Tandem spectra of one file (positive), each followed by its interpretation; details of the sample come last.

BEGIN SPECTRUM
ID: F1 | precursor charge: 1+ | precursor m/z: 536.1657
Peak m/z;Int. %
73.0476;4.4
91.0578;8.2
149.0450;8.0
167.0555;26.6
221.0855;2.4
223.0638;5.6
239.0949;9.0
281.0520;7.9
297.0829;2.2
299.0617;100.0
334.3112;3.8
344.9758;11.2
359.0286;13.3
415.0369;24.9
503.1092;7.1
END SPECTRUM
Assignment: Likely siloxane background ion. tR 167 s.

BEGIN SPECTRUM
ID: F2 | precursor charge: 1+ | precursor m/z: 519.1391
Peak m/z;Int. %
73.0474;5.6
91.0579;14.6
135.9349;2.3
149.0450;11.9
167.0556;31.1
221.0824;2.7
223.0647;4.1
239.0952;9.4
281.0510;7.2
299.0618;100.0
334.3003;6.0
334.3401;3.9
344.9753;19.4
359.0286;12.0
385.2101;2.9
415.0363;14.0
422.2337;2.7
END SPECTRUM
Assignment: Likely siloxane background ion. tR 175 s.

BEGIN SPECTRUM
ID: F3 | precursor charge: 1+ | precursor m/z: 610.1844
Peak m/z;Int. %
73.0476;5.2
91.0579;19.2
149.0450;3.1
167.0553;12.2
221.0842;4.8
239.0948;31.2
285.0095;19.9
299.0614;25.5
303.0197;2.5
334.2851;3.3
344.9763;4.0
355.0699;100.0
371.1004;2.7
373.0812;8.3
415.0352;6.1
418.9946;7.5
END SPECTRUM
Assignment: Likely siloxane background ion. tR 191 s.

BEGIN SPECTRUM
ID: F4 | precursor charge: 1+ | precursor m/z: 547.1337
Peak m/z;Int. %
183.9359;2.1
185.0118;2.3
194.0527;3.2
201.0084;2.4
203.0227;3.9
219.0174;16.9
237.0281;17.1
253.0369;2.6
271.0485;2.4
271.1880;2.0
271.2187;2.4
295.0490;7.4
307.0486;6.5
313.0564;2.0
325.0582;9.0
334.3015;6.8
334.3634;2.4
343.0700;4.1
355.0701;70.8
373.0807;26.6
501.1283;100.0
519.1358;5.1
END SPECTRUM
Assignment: Likely siloxane background ion. tR 194 s.

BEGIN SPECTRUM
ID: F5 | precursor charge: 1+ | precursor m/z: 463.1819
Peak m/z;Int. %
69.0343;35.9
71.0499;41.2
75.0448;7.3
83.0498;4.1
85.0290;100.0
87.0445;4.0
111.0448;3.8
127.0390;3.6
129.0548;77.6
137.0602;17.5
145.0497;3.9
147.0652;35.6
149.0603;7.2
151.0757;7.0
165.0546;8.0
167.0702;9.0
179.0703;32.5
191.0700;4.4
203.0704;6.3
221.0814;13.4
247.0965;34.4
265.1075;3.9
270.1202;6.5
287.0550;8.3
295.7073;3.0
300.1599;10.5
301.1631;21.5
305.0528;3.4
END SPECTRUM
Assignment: Likely Forsythoside E, CC1OC(OCC2OC(OCCc3ccc(O)c(O)c3)C(O)C(O)C2O)C(O)C(O)C1O or a close isomer (C20H30O12, [M+H]+). Class: Organooxygen compounds. tR 194 s.
Fragment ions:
- m/z 69.0343 C4H5O+
- m/z 71.0499 C4H7O+
- m/z 75.0448 C3H7O2+
- m/z 83.0498 C5H7O+
- m/z 85.0290 C4H5O2+
- m/z 87.0445 C4H7O2+
- m/z 129.0548 C6H9O3+
- m/z 137.0602 C8H9O2+
- m/z 147.0652 C6H11O4+
- m/z 149.0603 C9H9O2+
- m/z 151.0757 C9H11O2+
- m/z 165.0546 C9H9O3+
- m/z 179.0703 C10H11O3+
- m/z 191.0700 C11H11O3+
- m/z 203.0704 C12H11O3+
- m/z 221.0814 C12H13O4+
- m/z 247.0965 C14H15O4+

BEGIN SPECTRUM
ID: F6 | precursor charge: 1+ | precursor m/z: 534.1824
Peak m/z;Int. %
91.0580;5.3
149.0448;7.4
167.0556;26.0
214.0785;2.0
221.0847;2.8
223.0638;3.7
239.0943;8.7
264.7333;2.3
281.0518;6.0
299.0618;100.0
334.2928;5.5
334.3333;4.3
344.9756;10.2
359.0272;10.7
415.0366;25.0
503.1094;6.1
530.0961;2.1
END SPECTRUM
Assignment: Likely siloxane background ion. tR 213 s.

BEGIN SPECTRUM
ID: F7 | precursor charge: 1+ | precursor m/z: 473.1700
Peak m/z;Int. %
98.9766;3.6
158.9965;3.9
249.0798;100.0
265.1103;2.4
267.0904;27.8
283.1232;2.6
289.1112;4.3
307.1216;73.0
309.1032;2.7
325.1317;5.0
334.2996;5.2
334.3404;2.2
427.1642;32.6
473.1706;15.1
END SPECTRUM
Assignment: Tentative formulas, best first: C27H25N2O6+ (score 0.58, explains 75%); C19H29N4O8S+ (score 0.17, explains 82%). The first would be C27H24N2O6 as [M+H]+. Mass differences fit CH2O2 to 427.1642. tR 215 s.

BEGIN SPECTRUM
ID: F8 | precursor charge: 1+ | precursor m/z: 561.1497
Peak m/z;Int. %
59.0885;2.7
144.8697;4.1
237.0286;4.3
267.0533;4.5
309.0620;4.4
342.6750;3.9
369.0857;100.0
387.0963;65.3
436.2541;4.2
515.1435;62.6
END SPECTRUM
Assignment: Tentative formulas, best first: C29H25N2O10+ (score 0.55, explains 81%). The first would be C29H24N2O10 as [M+H]+. If C29H25N2O10+: peaks explained: 515.1435 C28H23N2O8+, 387.0963 C22H15N2O5+, 369.0857 C22H13N2O4+, 309.0620 C14H13O8+. Mass differences fit CH2O2 to 515.1435. tR 218 s.

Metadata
Organism or sample type: Althaea officinalis
MS platform: Orbitrap Fusion
Run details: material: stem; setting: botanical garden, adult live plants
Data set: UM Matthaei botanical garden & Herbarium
Keywords: Plant peptides
